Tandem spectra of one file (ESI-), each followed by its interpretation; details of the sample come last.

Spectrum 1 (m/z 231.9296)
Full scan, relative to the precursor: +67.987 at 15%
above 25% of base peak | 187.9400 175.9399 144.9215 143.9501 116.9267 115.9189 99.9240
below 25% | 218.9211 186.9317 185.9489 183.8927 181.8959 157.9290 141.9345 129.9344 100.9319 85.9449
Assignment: Reads as inorganic or metal-containing ion. Observed at 9.4 min. Collision energy 25.

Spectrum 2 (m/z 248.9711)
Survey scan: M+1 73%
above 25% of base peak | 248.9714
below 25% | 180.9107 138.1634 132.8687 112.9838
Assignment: Reads as inorganic or metal-containing ion. Observed at 9.3 min. Collision energy 25.

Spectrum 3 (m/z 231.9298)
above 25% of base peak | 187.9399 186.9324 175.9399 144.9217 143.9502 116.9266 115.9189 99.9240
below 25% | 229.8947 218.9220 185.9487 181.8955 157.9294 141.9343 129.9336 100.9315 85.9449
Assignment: Reads as inorganic or metal-containing ion. Observed at 9.3 min. Collision energy 25.

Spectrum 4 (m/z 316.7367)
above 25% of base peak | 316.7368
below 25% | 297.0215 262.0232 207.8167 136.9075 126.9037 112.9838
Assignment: Reads as inorganic or metal-containing ion. Observed at 9.3 min. Collision energy 25.

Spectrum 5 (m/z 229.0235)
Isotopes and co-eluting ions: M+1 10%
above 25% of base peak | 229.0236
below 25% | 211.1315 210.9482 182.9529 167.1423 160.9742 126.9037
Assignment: Reads as inorganic or metal-containing ion. Observed at 9.4 min. Collision energy 25.

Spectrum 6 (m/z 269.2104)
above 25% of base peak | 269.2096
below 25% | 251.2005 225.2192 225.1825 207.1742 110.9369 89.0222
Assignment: Ion formula probably C16H29O3-. Observed at 9.3 min. Collision energy 25.

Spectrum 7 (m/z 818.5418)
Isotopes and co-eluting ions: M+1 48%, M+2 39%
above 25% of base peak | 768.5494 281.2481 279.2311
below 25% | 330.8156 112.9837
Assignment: Ion formula probably C44H82ClNO8P-. Observed at 9.3 min. Collision energy 25.
Peaks:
279.2311 = C18H31O2-

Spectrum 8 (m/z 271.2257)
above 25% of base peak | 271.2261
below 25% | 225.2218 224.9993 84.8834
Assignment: Ion formula probably C16H31O3-. Observed at 9.2 min. Collision energy 25.

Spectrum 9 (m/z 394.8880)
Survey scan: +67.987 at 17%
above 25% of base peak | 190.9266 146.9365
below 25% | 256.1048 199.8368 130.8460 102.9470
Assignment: Reads as inorganic or metal-containing ion. Observed at 9.4 min. Collision energy 25.

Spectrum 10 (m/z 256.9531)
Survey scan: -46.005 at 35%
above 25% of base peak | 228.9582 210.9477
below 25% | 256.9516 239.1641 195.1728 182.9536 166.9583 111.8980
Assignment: Reads as inorganic or metal-containing ion. Observed at 9.2 min. Collision energy 25.

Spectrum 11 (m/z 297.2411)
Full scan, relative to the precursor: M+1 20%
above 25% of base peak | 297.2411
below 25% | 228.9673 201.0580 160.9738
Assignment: Ion formula C18H33O3-; adduct and structure open. This scan alone may not settle the call. Observed at 9.3 min. Collision energy 25.

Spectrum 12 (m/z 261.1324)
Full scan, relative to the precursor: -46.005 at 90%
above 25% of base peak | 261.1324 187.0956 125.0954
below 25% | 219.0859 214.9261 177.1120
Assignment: Ion formula probably C12H21O6-. Observed at 9.3 min. Collision energy 25.
Peaks:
261.1324 = C12H21O6- precursor
219.0859 = C9H15O6-
187.0956 = C9H15O4-
125.0954 = C8H13O-

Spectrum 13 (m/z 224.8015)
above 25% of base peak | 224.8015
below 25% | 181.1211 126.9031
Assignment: Reads as inorganic or metal-containing ion. This scan alone may not settle the call. Observed at 9.3 min. Collision energy 25.

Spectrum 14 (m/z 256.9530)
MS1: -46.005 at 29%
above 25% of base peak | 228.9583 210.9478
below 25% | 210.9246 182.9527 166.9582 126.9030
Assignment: Reads as inorganic or metal-containing ion. Observed at 9.4 min. Collision energy 25.

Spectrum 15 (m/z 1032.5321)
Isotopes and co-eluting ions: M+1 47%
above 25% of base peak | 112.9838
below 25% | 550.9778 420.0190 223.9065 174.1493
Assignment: Ion formula probably C50H82NO21-. Much of the strong signal is not assigned to this ion. Observed at 9.3 min. Collision energy 25.

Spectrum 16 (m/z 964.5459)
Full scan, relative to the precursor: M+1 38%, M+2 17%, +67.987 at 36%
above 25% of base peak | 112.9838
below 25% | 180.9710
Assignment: Ion formula probably C49H82F3NO12P-. This ion alone may not settle the call. Observed at 9.3 min. Collision energy 25.
Peaks:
180.9710 = CH4F2O6P-

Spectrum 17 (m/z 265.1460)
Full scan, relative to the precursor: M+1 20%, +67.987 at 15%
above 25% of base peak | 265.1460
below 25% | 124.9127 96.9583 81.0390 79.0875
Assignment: Ion formula C12H25O4S-; adduct and structure open. This scan alone may not settle the call. Observed at 9.3 min. Collision energy 25.

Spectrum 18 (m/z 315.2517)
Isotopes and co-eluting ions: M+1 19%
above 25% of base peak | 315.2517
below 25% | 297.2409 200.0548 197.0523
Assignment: Ion formula probably C18H35O4-. Observed at 9.3 min. Collision energy 25.

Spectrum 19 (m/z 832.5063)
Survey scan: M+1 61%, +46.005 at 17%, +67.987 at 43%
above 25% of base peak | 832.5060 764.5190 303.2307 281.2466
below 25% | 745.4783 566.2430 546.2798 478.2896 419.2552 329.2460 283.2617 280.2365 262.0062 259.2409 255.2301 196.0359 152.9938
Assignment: Probably PE 38:5, C43H76NO8P, as [M-H+HCOONa]-. This ion alone may not settle the call. Observed at 9.4 min. Collision energy 25.
Peaks:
832.5060 = C44H76NNaO10P- precursor
764.5190 = C43H75NO8P-
546.2798 = C26H45NO9P-
419.2552 = C28H35O3-
329.2460 = C22H33O2-
303.2307 = C20H31O2-
283.2617 = C18H35O2-
281.2466 = C18H33O2-
259.2409 = C19H31-
255.2301 = C16H31O2-

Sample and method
Organism: Mus musculus
Mass spectrometer: Thermo Q Exactive Plus Orbitrap
Method: negative mode, reversed phase C18
Time: 16 weeks
Treatment: high-fat diet
Genotype: LBP overexpression knock-in (LBP KI/KI)
Material: liver
Sample: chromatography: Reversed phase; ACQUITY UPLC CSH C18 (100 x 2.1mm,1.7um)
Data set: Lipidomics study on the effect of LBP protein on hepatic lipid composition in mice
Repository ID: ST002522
